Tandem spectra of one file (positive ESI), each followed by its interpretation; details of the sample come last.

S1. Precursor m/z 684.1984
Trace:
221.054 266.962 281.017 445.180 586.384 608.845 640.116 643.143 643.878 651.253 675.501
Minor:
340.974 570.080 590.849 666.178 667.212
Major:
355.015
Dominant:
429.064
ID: Likely siloxane background ion. This scan alone may not settle the call. RT 370 s.

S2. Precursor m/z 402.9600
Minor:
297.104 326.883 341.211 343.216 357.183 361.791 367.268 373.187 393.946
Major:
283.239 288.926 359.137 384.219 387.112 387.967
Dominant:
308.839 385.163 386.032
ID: Likely inorganic or metal-containing ion. This scan alone may not settle the call. RT 373 s.

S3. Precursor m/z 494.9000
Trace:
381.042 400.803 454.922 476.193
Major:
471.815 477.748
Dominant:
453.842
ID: Likely inorganic or metal-containing ion. This scan alone may not settle the call. RT 378 s.

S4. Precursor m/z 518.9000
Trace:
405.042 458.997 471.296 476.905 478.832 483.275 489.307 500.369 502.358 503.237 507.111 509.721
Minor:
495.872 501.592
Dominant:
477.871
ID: Likely inorganic or metal-containing ion. This scan alone may not settle the call. RT 381 s.

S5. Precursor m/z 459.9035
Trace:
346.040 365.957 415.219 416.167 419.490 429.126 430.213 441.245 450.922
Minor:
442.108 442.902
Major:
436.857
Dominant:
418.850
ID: Likely inorganic or metal-containing ion. RT 391 s.

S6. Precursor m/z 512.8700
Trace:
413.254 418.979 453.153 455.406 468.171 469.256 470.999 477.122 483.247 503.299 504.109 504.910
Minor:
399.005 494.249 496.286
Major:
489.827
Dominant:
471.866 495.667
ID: Likely inorganic or metal-containing ion. This scan alone may not settle the call. RT 394 s.

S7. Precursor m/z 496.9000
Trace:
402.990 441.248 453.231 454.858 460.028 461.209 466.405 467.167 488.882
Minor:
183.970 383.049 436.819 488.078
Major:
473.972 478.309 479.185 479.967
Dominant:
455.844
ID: Likely inorganic or metal-containing ion. This scan alone may not settle the call. RT 396 s.

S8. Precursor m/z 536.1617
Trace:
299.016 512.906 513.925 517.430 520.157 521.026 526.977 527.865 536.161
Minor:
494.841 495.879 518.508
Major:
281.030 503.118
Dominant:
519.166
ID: Likely siloxane background ion. This scan alone may not settle the call. RT 408 s.

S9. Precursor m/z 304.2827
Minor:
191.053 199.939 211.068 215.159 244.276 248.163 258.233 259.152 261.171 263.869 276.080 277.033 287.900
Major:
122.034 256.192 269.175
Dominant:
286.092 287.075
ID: Ion formula probably C17H38NO3+. This scan alone may not settle the call. Much of the strong signal is not assigned to this ion. RT 416 s.

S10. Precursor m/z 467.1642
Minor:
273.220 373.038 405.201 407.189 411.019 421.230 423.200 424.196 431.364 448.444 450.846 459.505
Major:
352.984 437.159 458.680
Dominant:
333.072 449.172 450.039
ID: Ion formula probably C24H28NaO8+. Much of the strong signal is not assigned to this ion. RT 422 s.

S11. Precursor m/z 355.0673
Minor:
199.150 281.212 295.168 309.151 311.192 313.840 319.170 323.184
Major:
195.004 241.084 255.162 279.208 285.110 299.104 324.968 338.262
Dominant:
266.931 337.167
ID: Likely siloxane background ion. This scan alone may not settle the call. RT 425 s.

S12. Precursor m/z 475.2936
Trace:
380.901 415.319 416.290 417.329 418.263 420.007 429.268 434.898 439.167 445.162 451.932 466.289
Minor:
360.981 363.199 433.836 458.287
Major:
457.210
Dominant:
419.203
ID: Ion formula probably C28H44O4P+. This scan alone may not settle the call. Much of the strong signal is not assigned to this ion. RT 433 s.

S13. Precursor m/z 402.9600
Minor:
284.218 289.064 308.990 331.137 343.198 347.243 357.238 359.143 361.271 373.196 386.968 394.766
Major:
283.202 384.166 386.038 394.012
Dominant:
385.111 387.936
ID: Likely inorganic or metal-containing ion. This scan alone may not settle the call. RT 434 s.

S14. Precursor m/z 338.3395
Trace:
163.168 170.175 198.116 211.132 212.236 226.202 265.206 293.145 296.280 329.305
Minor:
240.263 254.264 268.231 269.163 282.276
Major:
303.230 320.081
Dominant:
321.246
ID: Ion formula probably C22H44NO+. This scan alone may not settle the call. Much of the strong signal is not assigned to this ion. RT 443 s.

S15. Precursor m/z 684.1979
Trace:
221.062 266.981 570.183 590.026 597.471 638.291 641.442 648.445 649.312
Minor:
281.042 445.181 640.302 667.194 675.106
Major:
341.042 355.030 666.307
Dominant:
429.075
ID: Likely siloxane background ion. This scan alone may not settle the call. RT 448 s.

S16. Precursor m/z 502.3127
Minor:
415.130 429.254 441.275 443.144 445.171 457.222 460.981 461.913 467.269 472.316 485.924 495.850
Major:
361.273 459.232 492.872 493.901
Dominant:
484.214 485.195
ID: Ion formula probably C29H44NO6+. This scan alone may not settle the call. Much of the strong signal is not assigned to this ion. RT 450 s.

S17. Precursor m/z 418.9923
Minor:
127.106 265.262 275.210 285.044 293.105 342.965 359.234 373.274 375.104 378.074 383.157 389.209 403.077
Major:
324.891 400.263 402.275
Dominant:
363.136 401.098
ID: Likely inorganic or metal-containing ion. This scan alone may not settle the call. RT 455 s.

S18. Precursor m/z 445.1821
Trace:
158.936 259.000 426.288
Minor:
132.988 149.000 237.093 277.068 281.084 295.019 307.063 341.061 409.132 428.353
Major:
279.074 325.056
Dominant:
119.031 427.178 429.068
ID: Ion formula C24H29O8+; adduct and structure open. This scan alone may not settle the call. Much of the strong signal is not assigned to this ion. RT 461 s.

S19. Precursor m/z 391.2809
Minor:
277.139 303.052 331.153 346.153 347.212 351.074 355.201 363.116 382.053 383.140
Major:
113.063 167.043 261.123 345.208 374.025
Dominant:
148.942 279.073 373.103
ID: Ion formula probably C24H39O4+. Much of the strong signal is not assigned to this ion. RT 464 s.

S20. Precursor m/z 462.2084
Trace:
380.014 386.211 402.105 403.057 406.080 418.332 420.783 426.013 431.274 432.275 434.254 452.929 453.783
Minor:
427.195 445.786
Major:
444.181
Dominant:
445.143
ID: Ion formula probably C24H32NO8+. This ion alone may not settle the call. Much of the strong signal is not assigned to this ion. RT 471 s.

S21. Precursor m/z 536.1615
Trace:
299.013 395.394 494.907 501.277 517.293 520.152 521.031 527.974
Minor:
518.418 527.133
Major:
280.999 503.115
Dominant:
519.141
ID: Likely siloxane background ion. This scan alone may not settle the call. RT 474 s.

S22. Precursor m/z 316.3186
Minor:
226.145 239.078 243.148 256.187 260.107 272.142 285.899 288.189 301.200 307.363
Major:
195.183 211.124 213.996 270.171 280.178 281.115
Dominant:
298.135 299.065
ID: Ion formula probably C19H42NO2+. Much of the strong signal is not assigned to this ion. RT 477 s.

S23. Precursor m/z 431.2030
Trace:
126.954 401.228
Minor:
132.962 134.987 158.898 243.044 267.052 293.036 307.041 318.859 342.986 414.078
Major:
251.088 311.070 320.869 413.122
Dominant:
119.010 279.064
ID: Ion formula C24H31O7+; adduct and structure open. This scan alone may not settle the call. Much of the strong signal is not assigned to this ion. RT 481 s.

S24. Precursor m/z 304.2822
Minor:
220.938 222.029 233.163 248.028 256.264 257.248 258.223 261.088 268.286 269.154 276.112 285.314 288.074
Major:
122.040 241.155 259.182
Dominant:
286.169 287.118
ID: Ion formula C17H38NO3+; adduct and structure open. This scan alone may not settle the call. Much of the strong signal is not assigned to this ion. RT 485 s.

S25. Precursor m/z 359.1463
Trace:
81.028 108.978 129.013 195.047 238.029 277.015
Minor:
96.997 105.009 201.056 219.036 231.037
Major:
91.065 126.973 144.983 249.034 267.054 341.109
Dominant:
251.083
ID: Ion formula probably C20H23O6+. This scan alone may not settle the call. Much of the strong signal is not assigned to this ion. RT 490 s.

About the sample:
Sample origin: Homo sapiens
Mass spectrometer: LTQ Orbitrap Velos
Study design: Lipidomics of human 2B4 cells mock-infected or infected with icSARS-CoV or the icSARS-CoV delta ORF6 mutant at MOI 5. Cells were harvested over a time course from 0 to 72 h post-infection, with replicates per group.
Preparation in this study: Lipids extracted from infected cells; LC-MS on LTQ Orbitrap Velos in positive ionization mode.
Material: cells
Treatment: mock infection
Strain: 2B4
Method: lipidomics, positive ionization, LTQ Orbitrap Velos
Time: 36 h post-infection
Dose: MOI 5
Dataset: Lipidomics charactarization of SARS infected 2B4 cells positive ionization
Tags: proteomics
Repository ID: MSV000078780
